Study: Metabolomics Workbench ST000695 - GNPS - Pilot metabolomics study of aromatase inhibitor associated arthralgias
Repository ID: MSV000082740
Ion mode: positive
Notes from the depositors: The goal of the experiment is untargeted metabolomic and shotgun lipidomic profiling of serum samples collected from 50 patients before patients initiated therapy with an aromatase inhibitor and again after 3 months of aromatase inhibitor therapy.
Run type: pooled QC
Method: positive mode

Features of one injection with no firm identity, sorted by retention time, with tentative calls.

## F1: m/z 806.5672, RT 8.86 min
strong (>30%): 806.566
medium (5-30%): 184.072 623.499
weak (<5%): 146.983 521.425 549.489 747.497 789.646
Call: Best ion formula, uncertain: C46H81NO8P+. This scan alone may not settle the call.

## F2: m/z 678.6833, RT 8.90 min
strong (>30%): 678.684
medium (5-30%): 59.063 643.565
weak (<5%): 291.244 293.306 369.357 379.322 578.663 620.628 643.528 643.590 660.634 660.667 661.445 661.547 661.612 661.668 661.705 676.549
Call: Reads as inorganic or metal-containing ion.

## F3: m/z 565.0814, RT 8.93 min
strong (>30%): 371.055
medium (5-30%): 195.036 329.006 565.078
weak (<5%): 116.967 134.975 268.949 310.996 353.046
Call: Tentative formulas, best first: C27H22N2O8PS+, score 0.10.

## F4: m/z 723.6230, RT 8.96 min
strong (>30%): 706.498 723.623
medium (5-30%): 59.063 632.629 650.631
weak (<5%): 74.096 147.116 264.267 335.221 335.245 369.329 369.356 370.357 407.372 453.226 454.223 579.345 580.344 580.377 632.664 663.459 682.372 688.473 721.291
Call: Best ion formula, uncertain: C43H83N2O6+. Another ion of the same compound would help confirm this.

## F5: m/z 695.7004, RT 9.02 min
strong (>30%): 632.633 [C42H82NO2+ (loss of C2H9NO)] 650.640
medium (5-30%): 264.269 [C18H34N+] 580.537 614.618 695.699 [C44H91N2O3+ precursor]
weak (<5%): 252.267 267.183 282.278 602.624 [C41H80NO+ (loss of C3H11NO2)] 614.655 630.604 633.627 660.593 660.610
Call: Best ion formula, uncertain: C44H91N2O3+.

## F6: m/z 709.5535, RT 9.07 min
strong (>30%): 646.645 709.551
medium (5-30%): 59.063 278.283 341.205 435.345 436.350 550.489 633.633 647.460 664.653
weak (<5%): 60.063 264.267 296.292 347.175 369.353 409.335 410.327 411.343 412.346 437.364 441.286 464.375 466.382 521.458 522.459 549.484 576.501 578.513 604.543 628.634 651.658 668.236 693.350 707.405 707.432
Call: Best ion formula, uncertain: C47H74NaO3+. Another ion of the same compound would help confirm this.

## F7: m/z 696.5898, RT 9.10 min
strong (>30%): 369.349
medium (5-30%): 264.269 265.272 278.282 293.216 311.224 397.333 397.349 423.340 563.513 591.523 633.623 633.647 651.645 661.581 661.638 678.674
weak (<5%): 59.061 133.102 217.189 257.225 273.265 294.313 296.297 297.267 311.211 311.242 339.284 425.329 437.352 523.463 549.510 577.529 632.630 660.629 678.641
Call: The ion is C45H78NO4+. This scan alone may not settle the call.

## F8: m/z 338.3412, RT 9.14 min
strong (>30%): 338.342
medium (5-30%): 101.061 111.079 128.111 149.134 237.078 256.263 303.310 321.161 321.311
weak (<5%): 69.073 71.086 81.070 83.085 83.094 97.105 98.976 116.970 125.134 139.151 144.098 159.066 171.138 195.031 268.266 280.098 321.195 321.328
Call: Likely formula C22H43NO ([M+H]+, ion C22H44NO+).

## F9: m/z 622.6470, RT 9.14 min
strong (>30%): 604.637 [C41H82NO+ (loss of H2O)] 622.647 [C41H84NO2+ precursor]
medium (5-30%): 268.299 [C18H38N+] 282.312 354.369
weak (<5%): 264.267 286.309 321.276 323.299 325.304 340.358 [C22H46NO+] 527.212 557.247 604.599 620.663
Call: Likely formula C41H83NO2 ([M+H]+, ion C41H84NO2+). Likely class: Fatty Acyls. This scan alone may not settle the call.
Candidates for C41H83NO2 [M+H]+, with the chance of each: CCCCCCCCCCCCCCCCCCCCCCC(=O)NC(C)C(O)CCCCCCCCCCCCCCC (in silico): 15% | other: 85%

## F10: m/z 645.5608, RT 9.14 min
strong (>30%): 369.354 [C27H45+]
medium (5-30%): 161.131 277.214 367.340 645.569 [C45H73O2+ precursor]
weak (<5%): 109.102 133.096 137.134 147.116 175.148 189.163 217.203 243.217 259.235 287.271 367.326
Call: A weak lead: CE 18:4, C45H72O2, [M+H]+. This scan alone may not settle the call.

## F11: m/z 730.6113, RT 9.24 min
strong (>30%): 369.351 [C27H45+] 730.619 [C49H80NO3+ precursor]
medium (5-30%): 367.334 695.575 [C49H75O2+ (loss of H2O + NH3)]
weak (<5%): 109.099 123.109 135.117 147.118 161.133 173.133 184.074 189.158 195.033 215.178 229.200 233.231 235.243 243.218 257.225 259.236 273.261 327.234 360.340 360.358 640.625 665.417 713.479
Call: Likely the lipid CE 22:6;O (C49H76O3, [M+NH4]+).

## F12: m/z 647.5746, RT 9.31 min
strong (>30%): 647.574 [C45H75O2+ precursor]
medium (5-30%): 279.232 [C18H31O2+] 369.354 [C27H45+]
weak (<5%): 81.071 [C6H9+] 123.117 [C9H15+] 145.101 [C11H13+] 147.116 [C11H15+] 161.133 [C12H17+] 163.151 175.148 [C13H19+] 203.181 [C15H23+] 215.194 229.189 233.224 247.238 257.220 259.243 [C19H31+] 261.234 273.255 319.269 329.326 359.296 [C24H39O2+] 367.335 [C27H43+] 367.352 371.287 371.302 385.310 [C26H41O2+] 395.368 [C29H47+] 441.367 463.441 549.456 563.486 [C39H63O2+ (loss of C6H12)]
Call: Likely the lipid CE 18:3 (C45H74O2, [M+H]+).

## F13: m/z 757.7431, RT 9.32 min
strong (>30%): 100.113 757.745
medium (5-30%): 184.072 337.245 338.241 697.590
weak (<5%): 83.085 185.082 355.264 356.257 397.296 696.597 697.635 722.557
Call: By mass alone: 100.113 C6H14N+, 83.085 C6H11+.

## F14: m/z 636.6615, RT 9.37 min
strong (>30%): 636.665 [C42H86NO2+ precursor]
medium (5-30%): 268.301 [C18H38N+] 368.389 [C24H50NO+] 618.654 [C42H84NO+ (loss of H2O)]
weak (<5%): 282.315 286.311 [C18H40NO+] 296.330 601.520
Call: [M+H]+ of C42H85NO2; a weak lead is N-[(2S,3R)-3-hydroxyoctadecan-2-yl]tetracosanamide, CCCCCCCCCCCCCCCCCCCCCCCC(=O)NC(C)C(O)CCCCCCCCCCCCCCC or something close to it.
Candidates for C42H85NO2 [M+H]+, with the chance of each: N-[(2S,3R)-3-hydroxyoctadecan-2-yl]tetracosanamide, CCCCCCCCCCCCCCCCCCCCCCCC(=O)NC(C)C(O)CCCCCCCCCCCCCCC: 53% | N-(1-hydroxyoctadecan-2-yl)tetracosanamide, CCCCCCCCCCCCCCCCCCCCCCCC(=O)NC(CO)CCCCCCCCCCCCCCCC: 5% | other: 42%

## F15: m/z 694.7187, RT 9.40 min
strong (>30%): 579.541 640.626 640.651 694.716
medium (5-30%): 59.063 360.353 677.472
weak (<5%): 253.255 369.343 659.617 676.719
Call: Reads as inorganic or metal-containing ion.
